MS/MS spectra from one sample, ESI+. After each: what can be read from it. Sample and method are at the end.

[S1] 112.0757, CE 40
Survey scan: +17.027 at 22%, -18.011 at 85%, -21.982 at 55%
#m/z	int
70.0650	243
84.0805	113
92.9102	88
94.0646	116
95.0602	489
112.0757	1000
Likely formula C6H9NO ([M+H]+, ion C6H10NO+). RT 272 s.

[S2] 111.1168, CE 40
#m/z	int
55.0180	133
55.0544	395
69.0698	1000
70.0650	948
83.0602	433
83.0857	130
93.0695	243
Losses from the precursor: C3H6 to 69.0698, C4H8 to 55.0544. Low-mass fragments fit 83.0857 C6H11+, 69.0698 C5H9+, 55.0544 C4H7+. The spectrum may be mixed. RT 269 s.

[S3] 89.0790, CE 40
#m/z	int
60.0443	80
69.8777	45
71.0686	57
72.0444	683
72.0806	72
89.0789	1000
No annotation. The spectrum may be mixed. RT 267 s.

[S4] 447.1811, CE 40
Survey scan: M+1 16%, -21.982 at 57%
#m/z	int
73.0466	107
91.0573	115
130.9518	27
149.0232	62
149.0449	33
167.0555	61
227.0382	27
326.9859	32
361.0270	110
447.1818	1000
Reads as siloxane background ion. Confidence 0.95. RT 273 s.

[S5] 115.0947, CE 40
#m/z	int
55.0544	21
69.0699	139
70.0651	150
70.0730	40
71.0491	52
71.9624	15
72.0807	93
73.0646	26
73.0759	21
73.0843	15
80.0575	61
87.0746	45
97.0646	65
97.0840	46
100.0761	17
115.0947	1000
Best ion formula, uncertain: C6H12NO+. The selected precursor is its M+1 isotope peak. Confidence 0.89. The spectrum may be mixed. RT 273 s.

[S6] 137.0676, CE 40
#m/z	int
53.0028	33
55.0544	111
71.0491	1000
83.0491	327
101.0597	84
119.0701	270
Low-mass fragments fit 83.0491 C5H7O+, 71.0491 C4H7O+, 55.0544 C4H7+. The spectrum may be mixed. RT 271 s.

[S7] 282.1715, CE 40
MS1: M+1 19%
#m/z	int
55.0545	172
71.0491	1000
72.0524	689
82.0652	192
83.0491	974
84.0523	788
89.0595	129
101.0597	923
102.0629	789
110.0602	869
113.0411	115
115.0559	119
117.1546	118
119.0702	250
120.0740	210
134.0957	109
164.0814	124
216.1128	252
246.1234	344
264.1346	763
Low-mass fragments fit 134.0957 C9H12N+, 119.0702 C5H11O3+, 110.0602 C6H8NO+, 101.0597 C5H9O2+, 89.0595 C4H9O2+, 83.0491 C5H7O+, 82.0652 C5H8N+, 71.0491 C4H7O+, 55.0545 C4H7+. RT 273 s.

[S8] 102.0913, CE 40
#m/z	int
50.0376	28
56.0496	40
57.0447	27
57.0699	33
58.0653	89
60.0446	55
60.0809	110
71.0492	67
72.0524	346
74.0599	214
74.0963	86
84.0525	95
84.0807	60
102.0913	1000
Ion formula C5H12NO+; adduct and structure open. Confidence 1.00. The spectrum may be mixed. RT 275 s.
Peaks: 56.0496 C3H6N+ (loss of C2H6O) | 57.0699 C4H9+ (loss of CH3NO) | 58.0653 C3H8N+ (loss of C2H4O) | 60.0446 C2H6NO+ (loss of C3H6) | 60.0809 C3H10N+ (loss of C2H2O) | 71.0492 C4H7O+ (loss of CH5N) | 74.0599 C3H8NO+ (loss of C2H4) | 74.0963 C4H12N+ (loss of CO) | 84.0807 C5H10N+ (loss of H2O) | 102.0913 C5H12NO+ precursor

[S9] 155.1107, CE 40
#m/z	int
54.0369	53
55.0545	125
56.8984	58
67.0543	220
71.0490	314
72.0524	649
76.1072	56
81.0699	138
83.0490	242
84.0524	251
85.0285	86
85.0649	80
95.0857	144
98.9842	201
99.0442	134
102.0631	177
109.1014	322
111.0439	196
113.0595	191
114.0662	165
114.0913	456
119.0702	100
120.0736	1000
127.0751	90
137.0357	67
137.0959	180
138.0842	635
Ion formula C5H16NO4+; adduct and structure open. The selected precursor is its M+1 isotope peak. The spectrum may be mixed. RT 270 s.

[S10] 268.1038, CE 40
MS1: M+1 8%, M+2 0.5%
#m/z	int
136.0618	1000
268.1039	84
Ion formula C10H14N5O4+; adduct and structure open. This scan alone may not settle the call. Confidence 0.95. RT 271 s.
Chance of each structure for C10H13N5O4 [M+H]+: Adenosine, Nc1ncnc2c1ncn2C1OC(CO)C(O)C1O: 0.24 | 2-(6-aminopurin-9-yl)-5-methoxyoxolane-3,4-diol, COC1OC(n2cnc3c(N)ncnc32)C(O)C1O: 0.05 | 2-(hydroxymethyl)-5-(2-imino-1H-purin-9-yl)oxolane-3,4-diol, N=c1nc2c(c[nH]1)ncn2C1OC(CO)C(O)C1O: 0.05 | none of these: 0.66
Peaks: 136.0618 C5H6N5+ | 268.1039 C10H14N5O4+ precursor

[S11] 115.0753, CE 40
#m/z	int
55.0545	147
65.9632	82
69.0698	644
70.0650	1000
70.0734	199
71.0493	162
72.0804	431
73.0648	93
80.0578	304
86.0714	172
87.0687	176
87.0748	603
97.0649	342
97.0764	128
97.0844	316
Losses from the precursor: H2O to 97.0649, CH2O2 to 69.0698. Low-mass fragments fit 97.0649 C6H9O+, 86.0714 C3H8N3+, 73.0648 C4H9O+, 71.0493 C4H7O+, 70.0650 C4H8N+, 69.0698 C5H9+, 55.0545 C4H7+. Often a marker: 70.0650 (proline immonium); isomers are possible. The spectrum may be mixed. RT 266 s.

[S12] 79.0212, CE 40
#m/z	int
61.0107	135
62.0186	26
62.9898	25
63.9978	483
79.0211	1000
[M+H]+ of C2H6OS; probably Dimethyl sulfoxide, C[S+](C)[O-] or a near isomer. Confidence 0.87. RT 269 s.
Chance of each structure for C2H6OS [M+H]+: Dimethyl sulfoxide, C[S+](C)[O-]: 0.45 | none of these: 0.55
Peaks: 61.0107 C2H5S+ (loss of H2O) | 62.9898 CH3OS+ (loss of CH4) | 79.0211 C2H7OS+ precursor

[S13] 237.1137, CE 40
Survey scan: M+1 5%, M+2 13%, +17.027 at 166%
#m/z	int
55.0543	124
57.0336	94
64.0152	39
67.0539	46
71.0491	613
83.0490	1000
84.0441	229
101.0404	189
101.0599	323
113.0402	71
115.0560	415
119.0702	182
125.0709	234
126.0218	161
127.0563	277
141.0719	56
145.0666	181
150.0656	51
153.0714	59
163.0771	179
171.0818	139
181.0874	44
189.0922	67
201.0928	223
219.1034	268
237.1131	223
Losses from the precursor: H2O to 219.1034, 2 H2O to 201.0928. Low-mass fragments fit 119.0702 C5H11O3+, 101.0599 C5H9O2+, 83.0490 C5H7O+, 71.0491 C4H7O+, 57.0336 C3H5O+, 55.0543 C4H7+. RT 265 s.

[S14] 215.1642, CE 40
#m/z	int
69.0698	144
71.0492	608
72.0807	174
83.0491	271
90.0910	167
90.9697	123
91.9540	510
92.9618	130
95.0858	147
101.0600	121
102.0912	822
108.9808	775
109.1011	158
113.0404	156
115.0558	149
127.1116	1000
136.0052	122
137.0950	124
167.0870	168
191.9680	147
Best ion formula, uncertain: C12H23O3+. The spectrum may be mixed. RT 268 s.

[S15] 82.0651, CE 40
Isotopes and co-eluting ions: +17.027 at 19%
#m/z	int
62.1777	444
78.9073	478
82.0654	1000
Ion formula C5H8N+; adduct and structure open. This ion alone may not settle the call. RT 274 s.

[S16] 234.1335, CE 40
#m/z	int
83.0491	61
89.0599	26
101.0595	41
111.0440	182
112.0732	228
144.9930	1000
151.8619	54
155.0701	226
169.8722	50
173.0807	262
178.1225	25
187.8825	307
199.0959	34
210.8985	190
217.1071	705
Ion formula C10H20NO5+; adduct and structure open. The spectrum may be mixed. RT 269 s.

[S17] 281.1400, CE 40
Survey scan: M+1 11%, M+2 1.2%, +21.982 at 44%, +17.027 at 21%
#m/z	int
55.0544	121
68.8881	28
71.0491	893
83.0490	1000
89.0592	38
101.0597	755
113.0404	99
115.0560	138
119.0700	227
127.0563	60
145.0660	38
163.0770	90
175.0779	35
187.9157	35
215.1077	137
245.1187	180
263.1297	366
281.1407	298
Losses from the precursor: H2O to 263.1297, 2 H2O to 245.1187. Low-mass fragments fit 119.0700 C5H11O3+, 101.0597 C5H9O2+, 83.0490 C5H7O+, 71.0491 C4H7O+, 55.0544 C4H7+. RT 276 s.

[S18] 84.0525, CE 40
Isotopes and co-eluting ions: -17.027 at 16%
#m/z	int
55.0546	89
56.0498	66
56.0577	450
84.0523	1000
Ion formula C5H7O+; adduct and structure open. The selected precursor is its M+1 isotope peak. RT 274 s.

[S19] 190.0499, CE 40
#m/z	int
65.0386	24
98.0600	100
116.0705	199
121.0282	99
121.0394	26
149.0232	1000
Best ion formula, uncertain: C10H8NO3+. Confidence 0.86. The spectrum may be mixed. RT 264 s.
Peaks: 121.0282 C7H5O2+ (loss of C3H3NO) | 149.0232 C8H5O3+ (loss of C2H3N)

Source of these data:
Instrument: Thermo Q Exactive HF-X Orbitrap
Sample: run type: pooled QC; method: data-dependent MS/MS, positive mode; material: Brain; chromatography: HILIC; SeQuant ZIC- pHILIC (150 x 2.1mm,5um)
Project: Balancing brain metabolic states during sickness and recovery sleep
